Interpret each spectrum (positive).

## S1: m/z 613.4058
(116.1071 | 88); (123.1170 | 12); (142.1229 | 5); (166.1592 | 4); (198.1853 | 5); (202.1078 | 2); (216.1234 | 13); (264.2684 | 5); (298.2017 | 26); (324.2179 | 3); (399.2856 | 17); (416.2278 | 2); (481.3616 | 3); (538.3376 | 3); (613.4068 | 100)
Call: Fragments with one fitting formula: 142.1229 C8H16NO+, 123.1170 C9H15+. No confident formula. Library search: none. Observed at 16.2 min.

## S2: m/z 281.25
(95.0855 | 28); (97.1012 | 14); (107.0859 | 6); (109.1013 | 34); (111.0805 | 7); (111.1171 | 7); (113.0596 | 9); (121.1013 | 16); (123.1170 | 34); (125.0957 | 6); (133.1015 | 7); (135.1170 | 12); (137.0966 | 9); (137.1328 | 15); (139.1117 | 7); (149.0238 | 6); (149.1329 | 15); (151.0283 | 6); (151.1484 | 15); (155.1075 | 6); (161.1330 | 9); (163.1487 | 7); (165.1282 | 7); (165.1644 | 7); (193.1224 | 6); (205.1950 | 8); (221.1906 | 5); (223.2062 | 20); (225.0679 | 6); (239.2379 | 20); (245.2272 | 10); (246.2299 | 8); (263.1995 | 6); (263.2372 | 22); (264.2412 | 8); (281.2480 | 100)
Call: Fragments with one fitting formula: 165.1644 C12H21+, 165.1282 C11H17O+, 163.1487 C12H19+, 155.1075 C9H15O2+, 137.0966 C9H13O+. No confident formula. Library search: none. Observed at 15.4 min.

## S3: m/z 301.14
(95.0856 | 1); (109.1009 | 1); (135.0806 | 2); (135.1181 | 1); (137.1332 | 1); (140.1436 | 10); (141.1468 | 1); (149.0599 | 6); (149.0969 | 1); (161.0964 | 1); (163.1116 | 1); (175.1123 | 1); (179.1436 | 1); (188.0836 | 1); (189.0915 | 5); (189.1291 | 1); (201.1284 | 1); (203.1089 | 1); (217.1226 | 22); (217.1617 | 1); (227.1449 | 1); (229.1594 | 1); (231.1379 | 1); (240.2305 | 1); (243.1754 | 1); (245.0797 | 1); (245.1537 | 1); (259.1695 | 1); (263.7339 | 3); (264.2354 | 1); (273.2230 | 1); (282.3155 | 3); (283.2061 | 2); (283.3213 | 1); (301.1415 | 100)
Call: Fragments with one fitting formula: 140.1436 C9H18N+, 137.1332 C10H17+. No confident formula. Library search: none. Observed at 16.3 min.

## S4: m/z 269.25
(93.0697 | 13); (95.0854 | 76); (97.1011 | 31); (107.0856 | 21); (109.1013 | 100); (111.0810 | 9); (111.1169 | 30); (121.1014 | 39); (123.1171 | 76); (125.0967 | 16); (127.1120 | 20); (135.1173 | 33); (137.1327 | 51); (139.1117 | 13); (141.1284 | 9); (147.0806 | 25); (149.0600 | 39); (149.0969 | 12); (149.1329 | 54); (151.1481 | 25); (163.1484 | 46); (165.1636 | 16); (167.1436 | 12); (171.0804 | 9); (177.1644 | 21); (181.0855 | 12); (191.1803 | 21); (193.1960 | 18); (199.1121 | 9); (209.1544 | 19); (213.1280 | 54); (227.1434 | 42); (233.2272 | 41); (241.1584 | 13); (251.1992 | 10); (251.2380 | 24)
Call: Fragments with one fitting formula: 167.1436 C11H19O+, 141.1284 C9H17O+, 125.0967 C8H13O+, 111.0810 C7H11O+. No confident formula. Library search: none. Observed at 16.2 min.

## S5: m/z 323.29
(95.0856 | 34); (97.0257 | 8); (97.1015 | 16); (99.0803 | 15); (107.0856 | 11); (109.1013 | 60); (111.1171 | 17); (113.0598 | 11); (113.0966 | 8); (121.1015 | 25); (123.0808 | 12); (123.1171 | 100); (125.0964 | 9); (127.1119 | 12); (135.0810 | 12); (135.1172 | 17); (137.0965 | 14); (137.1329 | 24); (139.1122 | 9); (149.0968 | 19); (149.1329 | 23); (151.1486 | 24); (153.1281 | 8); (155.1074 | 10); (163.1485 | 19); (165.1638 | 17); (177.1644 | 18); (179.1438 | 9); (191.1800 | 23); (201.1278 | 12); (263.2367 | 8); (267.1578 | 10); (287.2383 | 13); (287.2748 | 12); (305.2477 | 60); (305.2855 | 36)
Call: Fragments with one fitting formula: 123.1171 C9H15+, 123.0808 C8H11O+, 121.1015 C9H13+, 113.0966 C7H13O+, 111.1171 C8H15+, 109.1013 C8H13+, 107.0856 C8H11+, 97.1015 C7H13+, 95.0856 C7H11+. No confident formula. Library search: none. Observed at 15.8 min.

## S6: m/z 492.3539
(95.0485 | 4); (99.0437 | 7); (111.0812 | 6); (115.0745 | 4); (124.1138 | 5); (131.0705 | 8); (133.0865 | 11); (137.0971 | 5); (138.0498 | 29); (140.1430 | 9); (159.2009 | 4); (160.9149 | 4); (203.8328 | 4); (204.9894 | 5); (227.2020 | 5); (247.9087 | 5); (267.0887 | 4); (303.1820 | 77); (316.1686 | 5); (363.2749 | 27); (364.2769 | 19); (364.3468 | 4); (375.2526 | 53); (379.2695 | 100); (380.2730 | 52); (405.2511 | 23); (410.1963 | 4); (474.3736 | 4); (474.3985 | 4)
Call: Fragments with one fitting formula: 140.1430 C9H18N+, 133.0865 C6H13O3+, 131.0705 C6H11O3+, 111.0812 C7H11O+. No confident formula. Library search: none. Observed at 15.9 min.

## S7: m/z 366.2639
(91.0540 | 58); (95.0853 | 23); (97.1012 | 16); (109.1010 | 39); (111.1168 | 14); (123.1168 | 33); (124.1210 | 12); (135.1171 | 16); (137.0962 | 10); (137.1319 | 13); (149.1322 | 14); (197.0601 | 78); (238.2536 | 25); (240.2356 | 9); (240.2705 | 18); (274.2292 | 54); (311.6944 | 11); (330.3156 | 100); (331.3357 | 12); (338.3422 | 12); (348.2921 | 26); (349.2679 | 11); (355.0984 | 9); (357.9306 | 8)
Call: Fragments with one fitting formula: 149.1322 C11H17+, 137.1319 C10H17+, 135.1171 C10H15+, 123.1168 C9H15+, 111.1168 C8H15+, 109.1010 C8H13+, 97.1012 C7H13+, 95.0853 C7H11+, 91.0540 C7H7+. Often a marker: 91.0540 (benzyl or tropylium); isomers are possible. No confident formula. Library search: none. Observed at 16.3 min.

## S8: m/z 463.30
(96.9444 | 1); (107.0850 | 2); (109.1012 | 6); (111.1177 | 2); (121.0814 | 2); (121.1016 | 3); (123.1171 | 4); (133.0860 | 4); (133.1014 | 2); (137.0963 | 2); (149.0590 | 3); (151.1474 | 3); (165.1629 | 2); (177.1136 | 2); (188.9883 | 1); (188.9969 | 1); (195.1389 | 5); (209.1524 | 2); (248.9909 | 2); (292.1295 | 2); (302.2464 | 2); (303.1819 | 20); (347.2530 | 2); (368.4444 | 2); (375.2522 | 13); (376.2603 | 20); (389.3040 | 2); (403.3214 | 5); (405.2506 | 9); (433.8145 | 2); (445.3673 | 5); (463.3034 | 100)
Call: Fragments with one fitting formula: 133.1014 C10H13+, 123.1171 C9H15+, 121.1016 C9H13+, 111.1177 C8H15+, 109.1012 C8H13+, 107.0850 C8H11+. No confident formula. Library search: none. Observed at 15.7 min.

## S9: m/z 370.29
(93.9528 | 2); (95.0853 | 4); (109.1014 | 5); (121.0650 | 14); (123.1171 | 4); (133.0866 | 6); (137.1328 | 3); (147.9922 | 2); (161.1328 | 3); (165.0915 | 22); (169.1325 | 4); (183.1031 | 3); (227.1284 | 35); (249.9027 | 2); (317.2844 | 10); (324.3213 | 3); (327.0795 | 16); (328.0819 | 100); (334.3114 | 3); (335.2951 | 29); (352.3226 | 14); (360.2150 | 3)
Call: Fragments with one fitting formula: 133.0866 C6H13O3+, 121.0650 C8H9O+. No confident formula. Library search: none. Observed at 15.7 min.

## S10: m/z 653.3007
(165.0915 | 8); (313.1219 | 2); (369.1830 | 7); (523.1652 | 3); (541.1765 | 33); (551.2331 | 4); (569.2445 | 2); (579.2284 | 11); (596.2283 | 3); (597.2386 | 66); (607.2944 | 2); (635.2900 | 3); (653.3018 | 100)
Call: No confident formula. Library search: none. Observed at 15.9 min.

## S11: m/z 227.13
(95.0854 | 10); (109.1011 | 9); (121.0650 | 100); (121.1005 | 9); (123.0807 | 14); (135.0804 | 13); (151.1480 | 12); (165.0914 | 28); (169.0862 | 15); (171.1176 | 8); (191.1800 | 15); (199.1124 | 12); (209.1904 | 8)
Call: Fragments with one fitting formula: 171.1176 C13H15+, 151.1480 C11H19+, 123.0807 C8H11O+, 121.1005 C9H13+, 109.1011 C8H13+, 95.0854 C7H11+. No confident formula. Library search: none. Observed at 15.0 min.

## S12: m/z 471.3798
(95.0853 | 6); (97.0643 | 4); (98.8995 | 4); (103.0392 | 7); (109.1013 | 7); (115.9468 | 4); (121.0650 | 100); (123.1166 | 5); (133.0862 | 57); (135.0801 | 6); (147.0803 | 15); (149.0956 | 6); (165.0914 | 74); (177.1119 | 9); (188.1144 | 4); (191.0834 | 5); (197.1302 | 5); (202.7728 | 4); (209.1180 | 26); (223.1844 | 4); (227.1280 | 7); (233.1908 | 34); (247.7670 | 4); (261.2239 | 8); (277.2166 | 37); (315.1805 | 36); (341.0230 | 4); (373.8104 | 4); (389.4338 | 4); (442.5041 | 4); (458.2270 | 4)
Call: Fragments with one fitting formula: 133.0862 C6H13O3+, 123.1166 C9H15+, 121.0650 C8H9O+, 109.1013 C8H13+, 103.0392 C4H7O3+, 95.0853 C7H11+. Often a marker: 133.0862 (polyethylene glycol unit); isomers are possible. No confident formula. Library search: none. Observed at 15.8 min.

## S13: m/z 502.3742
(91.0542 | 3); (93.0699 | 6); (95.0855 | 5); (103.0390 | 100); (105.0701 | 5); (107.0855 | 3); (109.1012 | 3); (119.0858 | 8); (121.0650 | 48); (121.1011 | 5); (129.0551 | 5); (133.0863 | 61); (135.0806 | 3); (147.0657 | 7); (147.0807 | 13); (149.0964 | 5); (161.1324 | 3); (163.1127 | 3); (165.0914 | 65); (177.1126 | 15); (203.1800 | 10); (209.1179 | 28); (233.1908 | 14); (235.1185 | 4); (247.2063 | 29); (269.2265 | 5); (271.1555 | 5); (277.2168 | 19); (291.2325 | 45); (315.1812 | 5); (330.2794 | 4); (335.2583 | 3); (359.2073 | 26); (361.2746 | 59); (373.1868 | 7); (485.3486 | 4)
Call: Fragments with one fitting formula: 149.0964 C10H13O+, 133.0863 C6H13O3+, 129.0551 C6H9O3+, 121.1011 C9H13+, 121.0650 C8H9O+, 119.0858 C9H11+, 105.0701 C8H9+, 103.0390 C4H7O3+, 95.0855 C7H11+, 93.0699 C7H9+. Often a marker: 133.0863 (polyethylene glycol unit); isomers are possible. No confident formula. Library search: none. Observed at 15.2 min.

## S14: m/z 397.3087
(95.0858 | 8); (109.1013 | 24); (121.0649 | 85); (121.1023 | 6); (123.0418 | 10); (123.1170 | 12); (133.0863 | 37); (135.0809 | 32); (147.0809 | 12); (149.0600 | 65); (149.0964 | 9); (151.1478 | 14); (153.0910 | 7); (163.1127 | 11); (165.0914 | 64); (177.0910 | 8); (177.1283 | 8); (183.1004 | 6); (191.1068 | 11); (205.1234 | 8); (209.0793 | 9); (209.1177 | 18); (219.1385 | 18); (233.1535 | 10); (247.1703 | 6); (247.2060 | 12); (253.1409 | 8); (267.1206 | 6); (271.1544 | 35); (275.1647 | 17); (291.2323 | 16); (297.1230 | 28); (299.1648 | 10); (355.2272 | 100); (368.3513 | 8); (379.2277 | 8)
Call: Fragments with one fitting formula: 163.1127 C11H15O+, 151.1478 C11H19+, 149.0964 C10H13O+, 135.0809 C9H11O+, 133.0863 C6H13O3+, 123.1170 C9H15+, 109.1013 C8H13+, 95.0858 C7H11+. Often a marker: 133.0863 (polyethylene glycol unit); isomers are possible. No confident formula. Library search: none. Observed at 14.9 min.

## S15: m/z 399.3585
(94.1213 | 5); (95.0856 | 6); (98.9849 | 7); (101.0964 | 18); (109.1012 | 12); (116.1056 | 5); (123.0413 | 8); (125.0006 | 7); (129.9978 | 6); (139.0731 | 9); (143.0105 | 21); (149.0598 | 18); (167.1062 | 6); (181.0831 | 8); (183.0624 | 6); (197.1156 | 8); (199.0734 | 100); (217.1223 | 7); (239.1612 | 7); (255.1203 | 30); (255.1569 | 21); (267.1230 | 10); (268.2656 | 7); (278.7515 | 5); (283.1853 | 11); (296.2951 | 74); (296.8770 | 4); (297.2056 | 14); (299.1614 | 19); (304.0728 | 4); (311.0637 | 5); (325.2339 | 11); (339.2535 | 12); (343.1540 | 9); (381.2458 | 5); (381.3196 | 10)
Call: Fragments with one fitting formula: 109.1012 C8H13+, 101.0964 C6H13O+, 95.0856 C7H11+. No confident formula. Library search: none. Observed at 16.0 min.

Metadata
Organism or sample type: Homo sapiens
Acquired on: LTQ Orbitrap Velos
Study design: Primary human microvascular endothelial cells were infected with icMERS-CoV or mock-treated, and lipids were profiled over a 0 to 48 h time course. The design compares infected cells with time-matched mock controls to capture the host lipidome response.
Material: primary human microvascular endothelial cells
Time: 36 h
Extract: MPLEx chloroform phase (lipids)
Method: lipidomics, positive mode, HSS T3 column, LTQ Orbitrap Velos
Treatment: mock infection
Study: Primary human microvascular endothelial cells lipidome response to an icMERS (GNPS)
